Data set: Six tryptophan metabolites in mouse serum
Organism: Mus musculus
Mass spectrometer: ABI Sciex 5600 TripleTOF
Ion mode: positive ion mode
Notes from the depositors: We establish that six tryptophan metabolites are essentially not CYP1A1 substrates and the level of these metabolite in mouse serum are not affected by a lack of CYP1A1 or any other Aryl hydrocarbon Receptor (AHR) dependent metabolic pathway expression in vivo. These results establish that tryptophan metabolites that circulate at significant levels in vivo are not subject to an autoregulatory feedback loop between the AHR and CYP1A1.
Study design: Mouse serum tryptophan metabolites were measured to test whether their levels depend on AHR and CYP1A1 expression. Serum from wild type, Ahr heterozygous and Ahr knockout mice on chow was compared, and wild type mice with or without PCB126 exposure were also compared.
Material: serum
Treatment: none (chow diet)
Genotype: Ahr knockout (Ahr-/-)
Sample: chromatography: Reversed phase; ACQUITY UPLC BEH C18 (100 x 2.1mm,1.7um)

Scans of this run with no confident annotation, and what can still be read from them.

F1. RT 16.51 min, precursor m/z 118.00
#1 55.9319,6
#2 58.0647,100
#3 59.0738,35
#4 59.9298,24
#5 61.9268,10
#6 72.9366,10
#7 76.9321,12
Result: Reads as inorganic or metal-containing ion. This scan alone may not settle the call.

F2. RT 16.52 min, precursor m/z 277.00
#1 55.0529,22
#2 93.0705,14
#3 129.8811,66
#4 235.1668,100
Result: Reads as inorganic or metal-containing ion. This scan alone may not settle the call.

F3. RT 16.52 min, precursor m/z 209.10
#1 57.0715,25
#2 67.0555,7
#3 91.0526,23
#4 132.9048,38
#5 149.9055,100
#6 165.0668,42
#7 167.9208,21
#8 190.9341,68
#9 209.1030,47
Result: Reads as inorganic or metal-containing ion.

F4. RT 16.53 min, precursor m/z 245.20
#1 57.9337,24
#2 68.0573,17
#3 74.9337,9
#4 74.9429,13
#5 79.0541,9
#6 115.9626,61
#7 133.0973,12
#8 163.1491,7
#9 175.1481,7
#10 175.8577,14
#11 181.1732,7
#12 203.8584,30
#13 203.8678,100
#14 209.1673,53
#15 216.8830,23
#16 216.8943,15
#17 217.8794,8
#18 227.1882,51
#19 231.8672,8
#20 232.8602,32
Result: Reads as inorganic or metal-containing ion. This scan alone may not settle the call.

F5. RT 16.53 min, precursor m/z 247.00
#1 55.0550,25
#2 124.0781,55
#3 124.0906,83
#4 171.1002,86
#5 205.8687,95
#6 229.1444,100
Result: Reads as inorganic or metal-containing ion. This scan alone may not settle the call.

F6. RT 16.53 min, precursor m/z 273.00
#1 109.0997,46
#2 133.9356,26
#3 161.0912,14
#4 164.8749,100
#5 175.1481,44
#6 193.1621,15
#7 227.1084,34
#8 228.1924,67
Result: Reads as inorganic or metal-containing ion. This scan alone may not settle the call.

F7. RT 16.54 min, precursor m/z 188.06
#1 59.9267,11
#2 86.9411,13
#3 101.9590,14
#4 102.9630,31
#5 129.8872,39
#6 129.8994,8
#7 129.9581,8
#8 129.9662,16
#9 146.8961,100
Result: Reads as inorganic or metal-containing ion. This scan alone may not settle the call.

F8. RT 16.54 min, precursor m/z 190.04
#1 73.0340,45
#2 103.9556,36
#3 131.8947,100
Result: Reads as inorganic or metal-containing ion. This scan alone may not settle the call.

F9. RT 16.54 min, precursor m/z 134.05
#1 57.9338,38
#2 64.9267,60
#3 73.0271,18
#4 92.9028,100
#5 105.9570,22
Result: Reads as inorganic or metal-containing ion.

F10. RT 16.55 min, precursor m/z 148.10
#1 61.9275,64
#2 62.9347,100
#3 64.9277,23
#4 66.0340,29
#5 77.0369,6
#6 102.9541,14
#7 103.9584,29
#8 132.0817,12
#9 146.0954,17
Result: Reads as inorganic or metal-containing ion.

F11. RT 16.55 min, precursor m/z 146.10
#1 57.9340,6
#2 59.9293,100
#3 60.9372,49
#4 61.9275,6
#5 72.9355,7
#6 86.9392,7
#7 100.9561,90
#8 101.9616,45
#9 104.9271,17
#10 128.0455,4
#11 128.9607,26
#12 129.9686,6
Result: Reads as inorganic or metal-containing ion.

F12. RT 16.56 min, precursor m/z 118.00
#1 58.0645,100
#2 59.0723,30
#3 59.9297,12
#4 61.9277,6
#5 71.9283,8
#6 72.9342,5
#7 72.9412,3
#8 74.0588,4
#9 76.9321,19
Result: Reads as inorganic or metal-containing ion. This scan alone may not settle the call.

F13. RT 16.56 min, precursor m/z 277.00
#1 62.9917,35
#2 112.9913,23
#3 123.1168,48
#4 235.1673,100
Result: Reads as inorganic or metal-containing ion. This scan alone may not settle the call.

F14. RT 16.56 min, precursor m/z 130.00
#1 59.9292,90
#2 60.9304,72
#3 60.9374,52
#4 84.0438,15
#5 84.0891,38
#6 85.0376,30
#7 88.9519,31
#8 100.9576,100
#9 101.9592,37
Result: Reads as inorganic or metal-containing ion.

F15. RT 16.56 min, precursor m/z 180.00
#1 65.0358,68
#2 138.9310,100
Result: Reads as inorganic or metal-containing ion. This scan alone may not settle the call.

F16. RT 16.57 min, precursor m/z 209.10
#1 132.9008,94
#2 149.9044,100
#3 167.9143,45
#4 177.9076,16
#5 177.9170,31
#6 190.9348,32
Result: Reads as inorganic or metal-containing ion.
